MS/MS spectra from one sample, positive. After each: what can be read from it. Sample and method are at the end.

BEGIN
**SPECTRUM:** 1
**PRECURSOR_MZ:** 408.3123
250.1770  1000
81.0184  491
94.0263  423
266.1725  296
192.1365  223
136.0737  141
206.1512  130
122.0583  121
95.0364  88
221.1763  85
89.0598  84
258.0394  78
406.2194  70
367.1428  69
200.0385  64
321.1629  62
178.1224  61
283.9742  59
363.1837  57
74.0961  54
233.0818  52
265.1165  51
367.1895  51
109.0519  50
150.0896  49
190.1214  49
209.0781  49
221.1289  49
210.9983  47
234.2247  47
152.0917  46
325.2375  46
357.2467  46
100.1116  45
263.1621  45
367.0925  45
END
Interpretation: By mass alone: 89.0598 C4H9O2+, 74.0961 C4H12N+. No formula scored well. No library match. RT 52.4 min.

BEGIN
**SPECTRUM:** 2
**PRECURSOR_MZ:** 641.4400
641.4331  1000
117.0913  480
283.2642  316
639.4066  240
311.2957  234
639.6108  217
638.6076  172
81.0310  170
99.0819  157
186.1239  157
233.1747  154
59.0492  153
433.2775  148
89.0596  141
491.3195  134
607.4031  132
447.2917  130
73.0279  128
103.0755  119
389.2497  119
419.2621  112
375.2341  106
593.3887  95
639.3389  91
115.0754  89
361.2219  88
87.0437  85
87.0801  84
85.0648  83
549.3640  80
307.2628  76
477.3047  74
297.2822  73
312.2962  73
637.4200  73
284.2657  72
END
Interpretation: By mass alone: 89.0596 C4H9O2+, 87.0437 C4H7O2+, 73.0279 C3H5O2+, 59.0492 C3H7O+. No formula scored well. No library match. RT 52.6 min.

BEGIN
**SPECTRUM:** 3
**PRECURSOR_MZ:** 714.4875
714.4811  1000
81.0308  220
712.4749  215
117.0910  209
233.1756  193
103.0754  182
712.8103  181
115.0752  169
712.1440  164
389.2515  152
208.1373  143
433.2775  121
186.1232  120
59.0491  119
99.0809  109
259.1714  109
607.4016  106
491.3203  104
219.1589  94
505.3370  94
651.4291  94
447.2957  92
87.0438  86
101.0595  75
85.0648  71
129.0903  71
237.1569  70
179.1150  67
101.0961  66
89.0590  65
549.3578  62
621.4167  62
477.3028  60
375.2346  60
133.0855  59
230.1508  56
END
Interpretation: By mass alone: 89.0590 C4H9O2+, 87.0438 C4H7O2+, 59.0491 C3H7O+. No formula scored well. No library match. RT 52.4 min.

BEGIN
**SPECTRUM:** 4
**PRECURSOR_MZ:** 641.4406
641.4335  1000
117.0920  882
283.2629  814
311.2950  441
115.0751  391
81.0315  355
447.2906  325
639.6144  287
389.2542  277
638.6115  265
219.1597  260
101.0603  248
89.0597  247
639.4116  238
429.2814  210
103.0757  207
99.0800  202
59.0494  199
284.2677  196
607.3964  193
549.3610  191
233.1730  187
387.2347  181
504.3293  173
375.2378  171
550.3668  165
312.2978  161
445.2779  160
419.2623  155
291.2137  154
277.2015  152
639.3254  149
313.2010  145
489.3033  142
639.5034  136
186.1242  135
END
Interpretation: By mass alone: 117.0920 C6H13O2+, 101.0603 C5H9O2+, 89.0597 C4H9O2+, 59.0494 C3H7O+. No formula scored well. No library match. RT 52.5 min.

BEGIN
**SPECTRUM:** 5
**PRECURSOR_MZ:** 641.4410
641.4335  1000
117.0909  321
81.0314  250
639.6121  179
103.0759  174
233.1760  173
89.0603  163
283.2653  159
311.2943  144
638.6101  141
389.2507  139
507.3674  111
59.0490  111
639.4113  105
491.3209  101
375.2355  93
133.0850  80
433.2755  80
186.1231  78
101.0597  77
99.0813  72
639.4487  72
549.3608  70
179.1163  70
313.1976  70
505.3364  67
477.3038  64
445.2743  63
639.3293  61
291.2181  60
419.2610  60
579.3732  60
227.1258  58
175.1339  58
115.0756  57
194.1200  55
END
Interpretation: By mass alone: 103.0759 C5H11O2+, 99.0813 C6H11O+, 89.0603 C4H9O2+, 59.0490 C3H7O+. No formula scored well. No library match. RT 52.7 min.

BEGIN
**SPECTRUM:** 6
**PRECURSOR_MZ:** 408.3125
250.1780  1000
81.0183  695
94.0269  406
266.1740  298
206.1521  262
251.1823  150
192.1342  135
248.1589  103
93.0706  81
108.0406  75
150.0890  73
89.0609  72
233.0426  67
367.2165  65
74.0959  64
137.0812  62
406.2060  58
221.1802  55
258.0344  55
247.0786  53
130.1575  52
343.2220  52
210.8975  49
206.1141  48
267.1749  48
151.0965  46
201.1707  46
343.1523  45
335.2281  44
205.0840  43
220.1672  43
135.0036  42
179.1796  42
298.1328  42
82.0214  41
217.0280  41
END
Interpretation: By mass alone: 93.0706 C7H9+, 89.0609 C4H9O2+, 74.0959 C4H12N+. No formula scored well. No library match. RT 52.5 min.

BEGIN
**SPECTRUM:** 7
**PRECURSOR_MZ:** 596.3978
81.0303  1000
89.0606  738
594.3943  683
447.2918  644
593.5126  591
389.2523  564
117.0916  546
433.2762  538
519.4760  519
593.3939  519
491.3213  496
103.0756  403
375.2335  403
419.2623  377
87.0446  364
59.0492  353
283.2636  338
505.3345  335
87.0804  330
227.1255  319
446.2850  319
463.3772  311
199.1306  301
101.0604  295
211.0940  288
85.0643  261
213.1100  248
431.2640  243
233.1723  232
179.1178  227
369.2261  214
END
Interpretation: By mass alone: 117.0916 C6H13O2+, 101.0604 C5H9O2+, 89.0606 C4H9O2+, 87.0446 C4H7O2+, 59.0492 C3H7O+. No formula scored well. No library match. RT 52.6 min.

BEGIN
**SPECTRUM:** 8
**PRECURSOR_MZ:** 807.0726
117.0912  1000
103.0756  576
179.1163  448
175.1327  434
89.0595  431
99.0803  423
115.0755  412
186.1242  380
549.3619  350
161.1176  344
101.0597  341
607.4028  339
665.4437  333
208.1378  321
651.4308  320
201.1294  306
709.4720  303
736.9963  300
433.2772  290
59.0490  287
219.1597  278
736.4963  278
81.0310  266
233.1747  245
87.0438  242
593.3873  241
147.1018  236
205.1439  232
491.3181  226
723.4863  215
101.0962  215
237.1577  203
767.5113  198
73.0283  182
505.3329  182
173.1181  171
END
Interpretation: Fragment formulas: 99.0803 C6H11O+, 89.0595 C4H9O2+. Ion formula probably C34H24NaO22+. RT 52.4 min.

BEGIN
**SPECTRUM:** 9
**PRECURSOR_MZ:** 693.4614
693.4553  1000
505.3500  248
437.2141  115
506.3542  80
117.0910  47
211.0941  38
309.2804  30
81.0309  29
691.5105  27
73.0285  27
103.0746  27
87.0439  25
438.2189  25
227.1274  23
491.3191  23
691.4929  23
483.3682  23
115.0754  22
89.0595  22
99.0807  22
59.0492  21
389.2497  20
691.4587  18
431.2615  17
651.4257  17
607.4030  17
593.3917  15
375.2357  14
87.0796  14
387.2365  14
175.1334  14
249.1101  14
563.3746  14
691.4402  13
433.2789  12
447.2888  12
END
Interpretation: By mass alone: 89.0595 C4H9O2+, 87.0439 C4H7O2+, 73.0285 C3H5O2+, 59.0492 C3H7O+. No formula scored well. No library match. RT 52.6 min.

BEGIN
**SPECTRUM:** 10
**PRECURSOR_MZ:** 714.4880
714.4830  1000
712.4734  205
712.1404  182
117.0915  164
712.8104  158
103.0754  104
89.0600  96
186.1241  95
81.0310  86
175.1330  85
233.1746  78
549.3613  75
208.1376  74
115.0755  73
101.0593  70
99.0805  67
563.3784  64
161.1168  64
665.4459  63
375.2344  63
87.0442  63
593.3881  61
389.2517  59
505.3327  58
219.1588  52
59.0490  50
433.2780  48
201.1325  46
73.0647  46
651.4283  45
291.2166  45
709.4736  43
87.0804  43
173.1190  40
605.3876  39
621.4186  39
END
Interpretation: By mass alone: 117.0915 C6H13O2+, 89.0600 C4H9O2+, 87.0442 C4H7O2+, 59.0490 C3H7O+. No formula scored well. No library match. RT 52.4 min.

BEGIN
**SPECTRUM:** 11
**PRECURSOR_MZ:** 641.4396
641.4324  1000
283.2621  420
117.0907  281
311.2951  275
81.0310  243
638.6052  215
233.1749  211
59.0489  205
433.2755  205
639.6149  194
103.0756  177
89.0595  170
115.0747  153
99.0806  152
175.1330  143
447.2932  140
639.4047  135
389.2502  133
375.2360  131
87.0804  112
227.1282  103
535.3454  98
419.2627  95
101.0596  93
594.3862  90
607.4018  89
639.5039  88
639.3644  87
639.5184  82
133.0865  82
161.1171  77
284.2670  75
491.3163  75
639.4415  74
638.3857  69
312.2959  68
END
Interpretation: By mass alone: 133.0865 C6H13O3+, 89.0595 C4H9O2+, 59.0489 C3H7O+. No formula scored well. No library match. RT 52.5 min.

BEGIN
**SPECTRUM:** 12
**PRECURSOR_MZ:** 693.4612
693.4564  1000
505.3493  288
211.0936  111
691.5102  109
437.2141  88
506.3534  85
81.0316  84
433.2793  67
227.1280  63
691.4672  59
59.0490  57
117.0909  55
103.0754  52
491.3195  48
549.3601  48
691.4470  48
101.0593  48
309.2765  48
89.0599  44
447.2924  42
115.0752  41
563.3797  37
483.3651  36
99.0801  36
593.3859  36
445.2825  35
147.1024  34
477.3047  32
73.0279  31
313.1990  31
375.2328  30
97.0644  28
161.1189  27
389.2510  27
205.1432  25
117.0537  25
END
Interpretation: By mass alone: 147.1024 C7H15O3+, 117.0537 C5H9O3+, 89.0599 C4H9O2+, 73.0279 C3H5O2+, 59.0490 C3H7O+. No formula scored well. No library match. RT 52.5 min.

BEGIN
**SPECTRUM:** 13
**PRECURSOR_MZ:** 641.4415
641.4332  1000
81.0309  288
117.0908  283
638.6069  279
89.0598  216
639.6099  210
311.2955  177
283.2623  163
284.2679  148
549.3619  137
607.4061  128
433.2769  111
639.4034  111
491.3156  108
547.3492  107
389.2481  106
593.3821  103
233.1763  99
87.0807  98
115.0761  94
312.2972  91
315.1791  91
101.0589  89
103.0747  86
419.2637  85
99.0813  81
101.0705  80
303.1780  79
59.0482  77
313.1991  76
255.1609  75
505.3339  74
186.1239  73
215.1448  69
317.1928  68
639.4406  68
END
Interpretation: By mass alone: 115.0761 C6H11O2+, 101.0705 C4H9N2O+, 99.0813 C6H11O+, 89.0598 C4H9O2+, 59.0482 C3H7O+. No formula scored well. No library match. RT 52.7 min.

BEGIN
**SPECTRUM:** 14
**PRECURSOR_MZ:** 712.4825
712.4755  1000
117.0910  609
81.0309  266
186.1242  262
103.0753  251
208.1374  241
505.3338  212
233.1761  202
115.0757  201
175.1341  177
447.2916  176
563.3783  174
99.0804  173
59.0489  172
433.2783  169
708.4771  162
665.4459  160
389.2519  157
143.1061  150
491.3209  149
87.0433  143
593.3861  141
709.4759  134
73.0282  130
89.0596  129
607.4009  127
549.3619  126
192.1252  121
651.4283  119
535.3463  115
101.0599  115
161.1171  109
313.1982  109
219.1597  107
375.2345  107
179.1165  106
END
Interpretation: By mass alone: 89.0596 C4H9O2+, 87.0433 C4H7O2+, 73.0282 C3H5O2+, 59.0489 C3H7O+. No formula scored well. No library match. RT 52.6 min.

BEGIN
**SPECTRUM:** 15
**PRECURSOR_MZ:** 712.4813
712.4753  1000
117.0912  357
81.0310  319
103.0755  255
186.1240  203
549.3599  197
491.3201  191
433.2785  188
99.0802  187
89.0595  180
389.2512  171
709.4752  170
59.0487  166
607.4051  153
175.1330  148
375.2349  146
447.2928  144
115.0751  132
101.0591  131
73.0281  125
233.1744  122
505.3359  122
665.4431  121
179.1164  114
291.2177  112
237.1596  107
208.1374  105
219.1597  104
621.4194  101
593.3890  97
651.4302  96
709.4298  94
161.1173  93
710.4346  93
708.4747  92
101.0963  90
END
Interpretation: By mass alone: 89.0595 C4H9O2+, 73.0281 C3H5O2+, 59.0487 C3H7O+. No formula scored well. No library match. RT 52.7 min.

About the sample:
Organism: Nocardia
Mass spectrometer: maXis
Preparation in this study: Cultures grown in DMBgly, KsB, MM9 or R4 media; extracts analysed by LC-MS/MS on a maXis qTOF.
Medium: MM9
Strain: IFM0406
Data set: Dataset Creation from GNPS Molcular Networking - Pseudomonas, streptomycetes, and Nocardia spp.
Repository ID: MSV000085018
